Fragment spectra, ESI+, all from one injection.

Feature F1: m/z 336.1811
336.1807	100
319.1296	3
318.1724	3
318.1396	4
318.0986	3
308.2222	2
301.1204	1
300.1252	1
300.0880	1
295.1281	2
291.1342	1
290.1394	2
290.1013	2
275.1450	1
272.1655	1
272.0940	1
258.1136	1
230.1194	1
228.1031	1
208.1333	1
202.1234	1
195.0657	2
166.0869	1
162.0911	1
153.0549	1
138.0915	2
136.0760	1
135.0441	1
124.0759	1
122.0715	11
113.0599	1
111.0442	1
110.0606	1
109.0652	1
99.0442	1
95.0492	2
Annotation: Best ion formula, uncertain: C18H26NO5+. This scan alone may not settle the call. tR 174 s.

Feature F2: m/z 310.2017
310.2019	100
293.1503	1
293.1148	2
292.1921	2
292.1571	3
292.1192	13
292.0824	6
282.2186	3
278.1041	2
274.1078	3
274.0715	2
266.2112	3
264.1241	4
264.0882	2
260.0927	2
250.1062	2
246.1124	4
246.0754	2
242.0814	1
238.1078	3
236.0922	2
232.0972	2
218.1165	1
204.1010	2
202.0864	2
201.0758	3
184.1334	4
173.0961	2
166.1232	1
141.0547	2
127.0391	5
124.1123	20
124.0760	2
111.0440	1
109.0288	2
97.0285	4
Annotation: Best ion formula, uncertain: C17H28NO4+. This scan alone may not settle the call. tR 177 s.

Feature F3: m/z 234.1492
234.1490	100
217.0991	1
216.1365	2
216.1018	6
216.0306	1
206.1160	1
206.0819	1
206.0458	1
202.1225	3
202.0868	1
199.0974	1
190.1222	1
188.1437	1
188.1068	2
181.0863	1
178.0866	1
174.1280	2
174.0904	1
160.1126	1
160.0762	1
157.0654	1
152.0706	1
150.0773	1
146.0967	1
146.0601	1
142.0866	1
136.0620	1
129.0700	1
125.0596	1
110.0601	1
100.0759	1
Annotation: Ion formula C14H20NO2+; adduct and structure open. Estimated probability 0.98. tR 181 s.
Annotated peaks: 100.0759 C5H10NO+; 110.0601 C6H8NO+; 125.0596 C7H9O2+; 129.0700 C10H9+; 142.0866 C7H12NO2+; 146.0601 C9H8NO+; 146.0967 C10H12N+; 152.0706 C8H10NO2+; 157.0654 C11H9O+; 160.0762 C10H10NO+; 160.1126 C11H14N+; 174.1280 C12H16N+; 178.0866 C10H12NO2+; 188.1068 C12H14NO+; 188.1437 C13H18N+; 190.1222 C12H16NO+; 202.1225 C13H16NO+; 234.1490 C14H20NO2+ (precursor)

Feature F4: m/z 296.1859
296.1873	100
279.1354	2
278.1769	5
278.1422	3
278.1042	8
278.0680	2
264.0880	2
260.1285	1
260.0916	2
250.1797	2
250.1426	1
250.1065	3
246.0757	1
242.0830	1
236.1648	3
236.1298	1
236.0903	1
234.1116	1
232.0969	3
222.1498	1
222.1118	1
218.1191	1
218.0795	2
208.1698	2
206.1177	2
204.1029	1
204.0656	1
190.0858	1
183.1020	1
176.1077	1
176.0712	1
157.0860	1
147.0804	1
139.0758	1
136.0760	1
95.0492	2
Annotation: Best ion formula, uncertain: C16H26NO4+. tR 182 s.

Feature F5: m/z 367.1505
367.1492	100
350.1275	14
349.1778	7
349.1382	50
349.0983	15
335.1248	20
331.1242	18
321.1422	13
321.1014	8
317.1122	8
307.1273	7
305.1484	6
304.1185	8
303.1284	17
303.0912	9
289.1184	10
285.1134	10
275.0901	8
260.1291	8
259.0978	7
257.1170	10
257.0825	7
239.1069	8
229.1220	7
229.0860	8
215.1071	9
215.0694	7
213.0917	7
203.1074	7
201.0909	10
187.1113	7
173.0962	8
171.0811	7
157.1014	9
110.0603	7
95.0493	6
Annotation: Ion formula C17H23N2O7+; adduct and structure open. This scan alone may not settle the call. tR 183 s.

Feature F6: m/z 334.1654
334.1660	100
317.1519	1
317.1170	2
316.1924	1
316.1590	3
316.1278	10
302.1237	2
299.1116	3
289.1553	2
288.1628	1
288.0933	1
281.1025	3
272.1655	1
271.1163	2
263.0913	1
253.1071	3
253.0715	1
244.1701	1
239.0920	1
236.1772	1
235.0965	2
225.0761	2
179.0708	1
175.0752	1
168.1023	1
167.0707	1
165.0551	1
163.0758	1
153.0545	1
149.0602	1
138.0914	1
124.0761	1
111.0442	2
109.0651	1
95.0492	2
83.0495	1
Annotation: Best ion formula, uncertain: C18H24NO5+. This scan alone may not settle the call. Estimated probability 0.78. tR 185 s.
Annotated peaks: 83.0495 C5H7O+; 95.0492 C6H7O+; 109.0651 C7H9O+; 111.0442 C6H7O2+; 124.0761 C7H10NO+; 138.0914 C8H12NO+; 149.0602 C9H9O2+; 153.0545 C8H9O3+; 163.0758 C10H11O2+; 165.0551 C9H9O3+; 167.0707 C9H11O3+; 168.1023 C9H14NO2+; 175.0752 C11H11O2+; 179.0708 C10H11O3+; 225.0761 C11H13O5+; 235.0965 C13H15O4+; 236.1772 C15H24O2+•; 239.0920 C12H15O5+; 244.1701 C16H22NO+; 253.1071 C13H17O5+; 263.0913 C14H15O5+; 272.1655 C17H22NO2+; 334.1660 C18H24NO5+ (precursor)

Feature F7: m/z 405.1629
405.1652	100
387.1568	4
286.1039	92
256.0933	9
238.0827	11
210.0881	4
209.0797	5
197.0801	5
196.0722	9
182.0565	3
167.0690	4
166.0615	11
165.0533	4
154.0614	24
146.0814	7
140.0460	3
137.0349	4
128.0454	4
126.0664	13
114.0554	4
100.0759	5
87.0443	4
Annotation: Fragments with one fitting formula: 154.0614 C6H8N3O2+, 146.0814 C6H12NO3+, 126.0664 C5H8N3O+, 100.0759 C5H10NO+. tR 186 s.

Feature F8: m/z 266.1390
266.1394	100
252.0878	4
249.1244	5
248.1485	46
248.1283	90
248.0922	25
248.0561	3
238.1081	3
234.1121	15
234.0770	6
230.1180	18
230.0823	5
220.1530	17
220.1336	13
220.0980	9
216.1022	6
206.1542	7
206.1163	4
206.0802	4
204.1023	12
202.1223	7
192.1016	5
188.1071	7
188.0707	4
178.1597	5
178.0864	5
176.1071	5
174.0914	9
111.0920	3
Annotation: Likely calcium adduct ion: CaC11H25NO2Na+. Estimated probability 0.53. tR 189 s.

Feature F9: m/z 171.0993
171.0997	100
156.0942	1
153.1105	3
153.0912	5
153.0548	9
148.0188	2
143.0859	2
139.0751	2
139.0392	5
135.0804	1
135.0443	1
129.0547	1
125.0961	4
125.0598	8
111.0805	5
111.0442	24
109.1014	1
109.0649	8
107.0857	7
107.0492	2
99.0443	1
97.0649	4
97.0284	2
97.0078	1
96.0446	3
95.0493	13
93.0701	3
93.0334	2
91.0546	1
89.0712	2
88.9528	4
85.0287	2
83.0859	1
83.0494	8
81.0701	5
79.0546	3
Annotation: Fragments with one fitting formula: 125.0598 C7H9O2+, 111.0442 C6H7O2+, 97.0649 C6H9O+, 97.0284 C5H5O2+, 96.0446 C5H6NO+, 95.0493 C6H7O+. tR 192 s.

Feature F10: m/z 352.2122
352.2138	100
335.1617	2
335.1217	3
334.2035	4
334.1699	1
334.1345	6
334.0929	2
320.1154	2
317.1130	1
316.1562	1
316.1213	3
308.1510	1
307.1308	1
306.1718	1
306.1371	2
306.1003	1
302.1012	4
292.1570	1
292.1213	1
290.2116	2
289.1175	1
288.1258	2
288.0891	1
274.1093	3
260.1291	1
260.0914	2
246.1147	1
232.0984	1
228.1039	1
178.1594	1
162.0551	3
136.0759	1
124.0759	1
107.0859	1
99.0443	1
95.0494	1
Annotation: Best ion formula, uncertain: C19H30NO5+. This ion alone may not settle the call. tR 193 s.

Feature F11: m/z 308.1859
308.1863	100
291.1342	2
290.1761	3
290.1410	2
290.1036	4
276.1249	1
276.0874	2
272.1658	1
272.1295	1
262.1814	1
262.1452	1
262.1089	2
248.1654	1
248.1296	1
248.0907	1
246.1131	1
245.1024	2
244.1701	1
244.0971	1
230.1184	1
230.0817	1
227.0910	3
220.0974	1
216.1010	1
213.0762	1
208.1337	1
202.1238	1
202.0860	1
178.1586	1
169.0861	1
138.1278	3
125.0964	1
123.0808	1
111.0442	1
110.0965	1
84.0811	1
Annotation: Ion formula C17H26NO4+; adduct and structure open. This scan alone may not settle the call. tR 193 s.

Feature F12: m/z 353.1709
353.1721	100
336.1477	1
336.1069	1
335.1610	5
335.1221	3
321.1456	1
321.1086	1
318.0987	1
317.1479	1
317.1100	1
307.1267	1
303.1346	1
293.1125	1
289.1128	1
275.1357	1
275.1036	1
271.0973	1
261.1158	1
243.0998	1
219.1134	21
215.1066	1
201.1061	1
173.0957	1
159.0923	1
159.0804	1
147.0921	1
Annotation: Best ion formula, uncertain: C17H25N2O6+. This scan alone may not settle the call. Estimated probability 0.86. tR 194 s.
Ranked candidates for C17H24N2O6 [M+H]+: CCn1c(=O)c(=O)n(CC(O)C(O)C(O)CO)c2cc(C)c(C)cc21 (0.16); COC(=O)CCN(CCOC(C)=O)c1cc(NC(C)=O)ccc1OC (0.05); other (0.79)
Annotated peaks: 159.0923 C10H11N2+; 219.1134 C12H15N2O2+; 303.1346 C16H19N2O4+; 321.1456 C16H21N2O5+; 335.1610 C17H23N2O5+; 353.1721 C17H25N2O6+ (precursor)

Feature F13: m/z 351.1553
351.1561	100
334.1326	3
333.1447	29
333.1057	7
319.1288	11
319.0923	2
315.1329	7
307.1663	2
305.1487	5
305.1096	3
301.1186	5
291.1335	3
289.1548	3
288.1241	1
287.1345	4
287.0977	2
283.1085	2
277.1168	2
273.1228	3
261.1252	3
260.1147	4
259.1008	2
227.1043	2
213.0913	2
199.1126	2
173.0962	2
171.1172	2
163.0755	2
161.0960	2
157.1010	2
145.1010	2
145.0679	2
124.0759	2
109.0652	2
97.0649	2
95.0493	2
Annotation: Best ion formula, uncertain: C17H23N2O6+. Estimated probability 0.85. tR 194 s.
Annotated peaks: 95.0493 C6H7O+; 97.0649 C6H9O+; 109.0652 C7H9O+; 124.0759 C7H10NO+; 145.1010 C11H13+; 157.1010 C12H13+; 161.0960 C11H13O+; 163.0755 C10H11O2+; 171.1172 C13H15+; 173.0962 C12H13O+; 199.1126 C14H15O+; 213.0913 C14H13O2+; 283.1085 C16H15N2O3+; 288.1241 C16H18NO4+; 289.1548 C16H21N2O3+; 291.1335 C15H19N2O4+; 301.1186 C16H17N2O4+; 307.1663 C16H23N2O4+; 319.1288 C16H19N2O5+; 333.1447 C17H21N2O5+; 351.1561 C17H23N2O6+ (precursor)

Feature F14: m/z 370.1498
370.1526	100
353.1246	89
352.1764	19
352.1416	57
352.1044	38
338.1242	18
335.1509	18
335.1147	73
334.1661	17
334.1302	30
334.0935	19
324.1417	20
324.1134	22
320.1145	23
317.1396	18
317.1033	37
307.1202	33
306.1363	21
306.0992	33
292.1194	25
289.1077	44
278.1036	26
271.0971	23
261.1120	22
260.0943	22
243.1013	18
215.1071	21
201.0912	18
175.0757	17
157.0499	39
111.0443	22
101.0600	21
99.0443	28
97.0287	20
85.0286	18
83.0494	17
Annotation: Mass differences fit NH3 to 353.1246, CH4O to 338.1242. Fragments with one fitting formula: 157.0499 C7H9O4+, 111.0443 C6H7O2+, 101.0600 C5H9O2+, 99.0443 C5H7O2+, 97.0287 C5H5O2+, 85.0286 C4H5O2+, 83.0494 C5H7O+. tR 197 s.

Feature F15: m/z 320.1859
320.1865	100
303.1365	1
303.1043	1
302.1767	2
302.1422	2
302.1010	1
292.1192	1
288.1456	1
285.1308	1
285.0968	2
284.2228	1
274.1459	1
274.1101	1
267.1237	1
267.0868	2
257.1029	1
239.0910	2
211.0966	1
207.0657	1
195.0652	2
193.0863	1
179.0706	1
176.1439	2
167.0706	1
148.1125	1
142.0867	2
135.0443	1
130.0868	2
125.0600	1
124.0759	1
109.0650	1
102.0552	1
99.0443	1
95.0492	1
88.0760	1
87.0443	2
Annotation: Best ion formula, uncertain: C18H26NO4+. Estimated probability 0.81. tR 198 s.
Annotated peaks: 87.0443 C4H7O2+; 88.0760 C4H10NO+; 95.0492 C6H7O+; 99.0443 C5H7O2+; 102.0552 C4H8NO2+; 109.0650 C7H9O+; 124.0759 C7H10NO+; 125.0600 C7H9O2+; 130.0868 C6H12NO2+; 135.0443 C8H7O2+; 142.0867 C7H12NO2+; 148.1125 C10H14N+; 167.0706 C9H11O3+; 176.1439 C12H18N+; 179.0706 C10H11O3+; 193.0863 C11H13O3+; 195.0652 C10H11O4+; 207.0657 C11H11O4+; 211.0966 C11H15O4+; 320.1865 C18H26NO4+ (precursor)

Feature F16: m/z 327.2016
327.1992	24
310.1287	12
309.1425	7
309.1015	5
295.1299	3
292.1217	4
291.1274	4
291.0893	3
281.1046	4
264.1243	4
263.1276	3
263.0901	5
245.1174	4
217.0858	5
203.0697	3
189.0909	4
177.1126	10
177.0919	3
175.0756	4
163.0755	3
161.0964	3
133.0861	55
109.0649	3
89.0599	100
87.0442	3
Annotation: [M+H]+ of C14H30O8; a weak lead is heptaethylene glycol, OCCOCCOCCOCCOCCOCCOCCO or something close to it. Estimated probability 0.70. tR 199 s.
Ranked candidates for C14H30O8 [M+H]+: heptaethylene glycol, OCCOCCOCCOCCOCCOCCOCCO (0.14); other (0.86)
Annotated peaks: 89.0599 C4H9O2+; 133.0861 C6H13O3+; 177.1126 C8H17O4+; 327.1992 C14H31O8+ (precursor)

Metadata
Source given for the study: environmental samples
Mass spectrometer: Q Exactive
Material: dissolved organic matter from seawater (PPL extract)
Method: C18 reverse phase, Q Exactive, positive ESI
Extract: solid phase extraction (PPL), methanol
Project: Lab ETNP 2017 and 2018
Accession: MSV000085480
